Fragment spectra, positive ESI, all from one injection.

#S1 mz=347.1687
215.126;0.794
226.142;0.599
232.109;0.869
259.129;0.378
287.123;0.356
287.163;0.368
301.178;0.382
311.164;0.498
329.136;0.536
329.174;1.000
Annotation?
Mass differences fit C5H8O4 to 215.126. Retention 5.7 min.

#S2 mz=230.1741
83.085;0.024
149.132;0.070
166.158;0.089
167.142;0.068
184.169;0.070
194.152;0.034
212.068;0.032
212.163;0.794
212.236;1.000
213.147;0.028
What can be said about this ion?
Ion C12H24NO3+, likely [M+H]+ of C12H23NO3; structure open. Retention 5.7 min.

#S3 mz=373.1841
101.059;0.048 [C5H9O2+]
111.043;0.066 [C6H7O2+]
129.054;0.180 [C6H9O3+]
147.064;0.101 [C6H11O4+]
155.069;0.452 [C8H11O3+]
173.080;1.000 [C8H13O4+]
227.126;0.064 [C12H19O4+]
245.136;0.083
273.129;0.100
373.187;0.134 [C18H29O8+ (precursor)]
Which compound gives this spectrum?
Ion C18H29O8+, likely [M+H]+ of C18H28O8; structure open. Confidence 0.85. Retention 5.8 min.
Structure candidates for C18H28O8 [M+H]+, most likely first: 12% O=C1CCCCC(=O)OCCOC(=O)CCCCC(=O)OCCCCO1 (in silico); 3% O=C1CCCCC(=O)OCCCCOC(=O)CCC(=O)OCCCCO1 (in silico); 85% not listed

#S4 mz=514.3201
89.059;0.056 [C4H9O2+]
133.085;0.060 [C6H13O3+]
189.112;0.015
215.127;1.000 [C11H19O4+]
241.143;0.013
259.153;0.182 [C13H23O5+]
303.179;0.146
347.205;0.050
391.231;0.013
479.283;0.015
Which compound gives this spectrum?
Ion C23H48NO11+, likely [M+NH4]+ of C23H44O11; structure open. Confidence 0.88. Retention 5.8 min.
Structure candidates for C23H44O11 [M+NH4]+, most likely first: 15% O=C(O)CCCCCCCC(=O)OCCOCCOCCOCCOCCOCCOCCO (in silico); 7% O=C(CCCCCCCC(=O)OCCOCCOCCOCCO)OCCOCCOCCO (in silico); 78% not listed

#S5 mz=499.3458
57.034;0.247 [C3H5O+]
59.049;0.570 [C3H7O+]
73.028;0.215 [C3H5O2+]
75.043;0.645 [C3H7O2+]
113.059;0.264 [C6H9O2+]
115.075;0.847 [C6H11O2+]
117.090;0.446 [C6H13O2+]
133.085;1.000 [C6H13O3+]
173.116;0.482 [C9H17O3+]
191.127;0.242 [C9H19O4+]
Best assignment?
Ion C24H51O10+, likely [M+H]+ of C24H50O10; structure open. Confidence 0.89. Retention 6.0 min.

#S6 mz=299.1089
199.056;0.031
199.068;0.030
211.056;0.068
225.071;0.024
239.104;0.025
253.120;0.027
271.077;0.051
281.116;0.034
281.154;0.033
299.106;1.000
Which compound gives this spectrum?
Mass differences fit C2H4 to 271.077. Retention 6.1 min.

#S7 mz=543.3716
59.049;0.265 [C3H7O+]
71.049;0.222 [C4H7O+]
81.069;0.240 [C6H9+]
83.049;1.000 [C5H7O+]
87.043;0.282 [C4H7O2+]
101.059;0.276 [C5H9O2+]
127.075;0.925 [C7H11O2+]
129.090;0.335 [C7H13O2+]
141.090;0.380 [C8H13O2+]
159.101;0.219 [C8H15O3+]
Which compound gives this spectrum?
Tentative composition C26H55O11+. Confidence 0.76. Retention 6.2 min.

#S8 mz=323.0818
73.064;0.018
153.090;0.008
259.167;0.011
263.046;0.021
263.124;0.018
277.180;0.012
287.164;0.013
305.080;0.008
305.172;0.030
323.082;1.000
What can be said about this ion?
Low-mass fragments fit 73.064 C4H9O+. Retention 6.2 min.

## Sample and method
Source given for the study: environmental samples
Acquired on: LTQ Orbitrap Elite
Sample metadata: material: sea spray aerosol on filter
Study: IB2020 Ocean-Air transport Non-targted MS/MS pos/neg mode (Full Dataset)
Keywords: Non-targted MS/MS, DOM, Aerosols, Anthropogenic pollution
